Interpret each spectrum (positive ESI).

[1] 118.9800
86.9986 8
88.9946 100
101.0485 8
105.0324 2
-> Likely inorganic or metal-containing ion. This scan alone may not settle the call. (p = 0.78). It comes off at 0.3 min.

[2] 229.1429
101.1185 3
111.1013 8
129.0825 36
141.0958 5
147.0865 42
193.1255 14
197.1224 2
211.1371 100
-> Best ion formula, uncertain: C12H21O4+. This scan alone may not settle the call. Much of the strong signal is not assigned to this ion. It comes off at 0.6 min.

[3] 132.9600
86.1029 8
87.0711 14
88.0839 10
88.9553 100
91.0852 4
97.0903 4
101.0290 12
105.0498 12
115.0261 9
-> Likely inorganic or metal-containing ion. This scan alone may not settle the call. (p = 0.78). It comes off at 1.3 min.

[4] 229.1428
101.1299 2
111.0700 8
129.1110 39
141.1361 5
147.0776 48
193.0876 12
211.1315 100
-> Ion C12H21O4+, likely [M+H]+ of C12H20O4; structure open. It comes off at 1.4 min.

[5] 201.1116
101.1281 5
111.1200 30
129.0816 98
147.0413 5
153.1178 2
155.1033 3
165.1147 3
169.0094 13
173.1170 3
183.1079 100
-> Best ion formula, uncertain: C10H17O4+. This scan alone may not settle the call. Much of the strong signal is not assigned to this ion. It comes off at 1.4 min.

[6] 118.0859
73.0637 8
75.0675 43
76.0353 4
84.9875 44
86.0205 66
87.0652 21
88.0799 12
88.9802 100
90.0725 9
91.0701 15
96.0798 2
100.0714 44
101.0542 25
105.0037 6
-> Best ion formula, uncertain: C5H12NO2+. Much of the strong signal is not assigned to this ion. It comes off at 1.4 min.

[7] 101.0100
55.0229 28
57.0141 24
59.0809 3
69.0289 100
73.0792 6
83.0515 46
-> Likely inorganic or metal-containing ion. This scan alone may not settle the call. (p = 0.78). It comes off at 1.4 min.

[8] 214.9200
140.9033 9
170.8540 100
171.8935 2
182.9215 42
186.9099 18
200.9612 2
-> Likely inorganic or metal-containing ion. (p = 0.80). It comes off at 1.5 min.

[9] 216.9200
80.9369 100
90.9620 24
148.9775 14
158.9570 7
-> Likely inorganic or metal-containing ion. This scan alone may not settle the call. (p = 0.78). It comes off at 1.7 min.

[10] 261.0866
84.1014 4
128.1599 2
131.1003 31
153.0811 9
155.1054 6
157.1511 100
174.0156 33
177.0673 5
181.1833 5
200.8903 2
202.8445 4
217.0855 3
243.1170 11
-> Ion formula C8H18N2NaO4S+; adduct and structure open. This scan alone may not settle the call. Much of the strong signal is not assigned to this ion. It comes off at 1.8 min.

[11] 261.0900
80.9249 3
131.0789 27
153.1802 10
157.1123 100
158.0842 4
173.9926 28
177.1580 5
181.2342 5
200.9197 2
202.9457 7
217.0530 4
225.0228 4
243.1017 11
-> Ion formula C8H18N2NaO4S+; adduct and structure open. This scan alone may not settle the call. Much of the strong signal is not assigned to this ion. It comes off at 1.9 min.

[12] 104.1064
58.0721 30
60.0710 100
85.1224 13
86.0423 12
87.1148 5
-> Best ion formula, uncertain: C5H14NO+. This scan alone may not settle the call. Much of the strong signal is not assigned to this ion. It comes off at 1.9 min.

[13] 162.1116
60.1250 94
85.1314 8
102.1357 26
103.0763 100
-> Best ion formula, uncertain: C7H16NO3+. Much of the strong signal is not assigned to this ion. It comes off at 1.9 min.

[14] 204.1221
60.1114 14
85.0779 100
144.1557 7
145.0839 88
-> Ion formula C9H18NO4+; adduct and structure open. This scan alone may not settle the call. Much of the strong signal is not assigned to this ion. It comes off at 2.0 min.

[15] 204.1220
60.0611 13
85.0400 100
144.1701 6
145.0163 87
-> Ion formula C9H18NO4+; adduct and structure open. This scan alone may not settle the call. Much of the strong signal is not assigned to this ion. It comes off at 2.0 min.

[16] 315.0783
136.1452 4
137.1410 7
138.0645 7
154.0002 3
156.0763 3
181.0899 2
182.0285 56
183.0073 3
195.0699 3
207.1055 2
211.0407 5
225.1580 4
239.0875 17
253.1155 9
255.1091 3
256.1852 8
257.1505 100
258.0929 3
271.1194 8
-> Best ion formula, uncertain: C10H16N2NaO8+. This scan alone may not settle the call. Much of the strong signal is not assigned to this ion. It comes off at 2.0 min.

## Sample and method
Instrument: LTQ Orbitrap Velos (Thermo Scientific)
This injection: run type: pooled QC
Dataset: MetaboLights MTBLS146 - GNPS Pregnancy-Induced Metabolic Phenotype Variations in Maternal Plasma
Tags: Homo sapiens
